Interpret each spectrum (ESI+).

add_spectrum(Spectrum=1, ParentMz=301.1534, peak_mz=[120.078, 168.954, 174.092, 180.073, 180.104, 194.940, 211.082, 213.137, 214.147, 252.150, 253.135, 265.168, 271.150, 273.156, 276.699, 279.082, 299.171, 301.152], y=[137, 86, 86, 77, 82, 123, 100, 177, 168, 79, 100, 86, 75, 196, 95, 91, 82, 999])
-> Ion C17H21N2O3+, likely [M+H]+ of C17H20N2O3; structure open. Retention 233 s.

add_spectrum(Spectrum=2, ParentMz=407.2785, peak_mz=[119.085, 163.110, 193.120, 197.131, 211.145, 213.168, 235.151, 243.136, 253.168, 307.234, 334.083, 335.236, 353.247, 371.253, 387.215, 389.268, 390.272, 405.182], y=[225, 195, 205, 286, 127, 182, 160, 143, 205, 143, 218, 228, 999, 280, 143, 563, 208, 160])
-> The ion is C24H39O5+. Retention 234 s.

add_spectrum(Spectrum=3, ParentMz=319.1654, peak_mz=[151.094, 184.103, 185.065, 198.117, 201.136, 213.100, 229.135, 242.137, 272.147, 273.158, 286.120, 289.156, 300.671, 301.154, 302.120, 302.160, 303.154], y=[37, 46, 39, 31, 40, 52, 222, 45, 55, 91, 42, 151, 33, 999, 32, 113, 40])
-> Ion C17H23N2O4+, likely [M+H]+ of C17H22N2O4; structure open. This scan alone may not settle the call. Retention 235 s.
Annotated peaks: 301.154: C17H21N2O3+ (loss of H2O); 273.158: C16H21N2O2+ (loss of CH2O2); 242.137: C12H20NO4+ (loss of C5H3N); 213.100: C13H13N2O+

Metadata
Species: Homo sapiens
Acquired on: maXis impact HD
Method: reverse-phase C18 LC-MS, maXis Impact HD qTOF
Material: stool (fecal swab)
Extract: 90% ethanol-water
Project: American Gut Phase 1 - Metabolomics
Accession: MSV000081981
